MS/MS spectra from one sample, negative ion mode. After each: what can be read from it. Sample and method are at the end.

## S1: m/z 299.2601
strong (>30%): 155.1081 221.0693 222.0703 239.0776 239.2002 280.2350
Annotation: Tentative composition C18H35O3-. The spectrum may be mixed. RT = 468 s

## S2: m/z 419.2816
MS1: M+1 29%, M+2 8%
strong (>30%): 121.0297 [C7H5O2-]
medium (5-30%): 297.2384
weak (<5%): 122.0344 359.2954
Annotation: Tentative composition C25H39O5-. Confidence 0.86. RT = 475 s.
Structure candidates for C25H40O5 [M-H]-, most likely first: 10-benzoyloxy-9-hydroxyoctadecanoic acid, CCCCCCCCC(OC(=O)c1ccccc1)C(O)CCCCCCCC(=O)O: 7%; 13-benzoyloxy-12-hydroxyoctadecanoic acid, CCCCCC(OC(=O)c1ccccc1)C(O)CCCCCCCCCCC(=O)O: 6%; other: 87%

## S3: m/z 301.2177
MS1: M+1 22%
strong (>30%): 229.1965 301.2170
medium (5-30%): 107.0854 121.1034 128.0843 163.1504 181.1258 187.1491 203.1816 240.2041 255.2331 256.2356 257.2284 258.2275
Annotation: Ion C20H29O2-, likely [M-H]- of C20H30O2; structure open. RT = 476 s

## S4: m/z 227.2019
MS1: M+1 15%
strong (>30%): 227.2018 [precursor]
weak (<5%): 177.0026 209.1913 [C14H25O- (loss of H2O)]
Annotation: Ion C14H27O2-, likely [M-H]- of C14H28O2; structure open. A better scan would help confirm this. Confidence 0.74. RT = 476 s

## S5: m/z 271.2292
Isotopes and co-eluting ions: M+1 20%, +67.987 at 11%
strong (>30%): 225.2221 [C15H29O- (loss of CH2O2)] 226.2253 227.2022 [C14H27O2- (loss of C2H4O)] 271.2289 [precursor]
medium (5-30%): 188.9404
Annotation: Ion formula C16H31O3-; adduct and structure open. A better scan would help confirm this. Confidence 0.98. RT = 477 s

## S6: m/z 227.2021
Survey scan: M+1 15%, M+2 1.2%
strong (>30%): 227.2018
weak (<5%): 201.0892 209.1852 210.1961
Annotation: Tentative composition C14H27O2-. RT = 478 s

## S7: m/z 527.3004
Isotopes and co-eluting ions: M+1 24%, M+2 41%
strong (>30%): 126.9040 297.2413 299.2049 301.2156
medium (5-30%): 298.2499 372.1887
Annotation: Tentative composition C25H48ClO9-. Another ion of the same compound would help confirm this. RT = 480 s

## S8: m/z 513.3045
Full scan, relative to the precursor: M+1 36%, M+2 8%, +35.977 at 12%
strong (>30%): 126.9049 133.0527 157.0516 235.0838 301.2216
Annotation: Tentative composition C25H46NaO9-. Another ion of the same compound would help confirm this. RT = 480 s

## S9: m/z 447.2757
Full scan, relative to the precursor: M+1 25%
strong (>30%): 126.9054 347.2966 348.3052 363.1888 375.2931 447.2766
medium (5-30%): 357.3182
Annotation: Tentative composition C26H39O6-. RT = 482 s

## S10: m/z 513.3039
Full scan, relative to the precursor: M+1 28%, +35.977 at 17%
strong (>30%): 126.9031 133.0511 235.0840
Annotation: Tentative composition C25H46NaO9-. Another ion of the same compound would help confirm this. RT = 482 s

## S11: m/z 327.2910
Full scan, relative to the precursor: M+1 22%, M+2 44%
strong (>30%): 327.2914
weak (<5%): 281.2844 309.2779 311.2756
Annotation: Ion formula C20H39O3-; adduct and structure open. A better scan would help confirm this. RT = 486 s

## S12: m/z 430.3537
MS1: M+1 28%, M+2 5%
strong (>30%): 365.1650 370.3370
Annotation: Tentative composition C24H48NO5-. Another ion of the same compound would help confirm this. Much of the strong signal is not assigned to this ion. RT = 487 s

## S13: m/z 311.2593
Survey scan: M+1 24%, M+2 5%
strong (>30%): 293.2480 [C19H33O2- (loss of H2O)] 311.2604 [precursor]
medium (5-30%): 254.2519
Annotation: Ion C19H35O3-, likely [M-H]- of C19H36O3; structure open. A better scan would help confirm this. Confidence 0.74. RT = 487 s

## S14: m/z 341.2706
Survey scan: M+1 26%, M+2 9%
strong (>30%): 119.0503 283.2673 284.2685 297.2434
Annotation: Ion formula C20H37O4-; adduct and structure open. A better scan would help confirm this. Much of the strong signal is not assigned to this ion. RT = 488 s

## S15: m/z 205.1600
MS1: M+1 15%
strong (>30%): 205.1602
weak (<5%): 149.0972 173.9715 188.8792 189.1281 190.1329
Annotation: Ion C14H21O-, likely [M-H]- of C14H22O; structure open. RT = 495 s

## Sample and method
Sample origin: Asparagopsis taxiformis
Mass spectrometer: Bruker timsTOF
Preparation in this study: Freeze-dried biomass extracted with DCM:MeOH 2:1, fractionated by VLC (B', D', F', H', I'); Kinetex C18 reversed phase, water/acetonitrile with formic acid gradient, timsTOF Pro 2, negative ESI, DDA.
Time: Spring
Material: gametophyte thalli
Sampling year: 2022
This injection: site: Shikmona; temp: 18
Title: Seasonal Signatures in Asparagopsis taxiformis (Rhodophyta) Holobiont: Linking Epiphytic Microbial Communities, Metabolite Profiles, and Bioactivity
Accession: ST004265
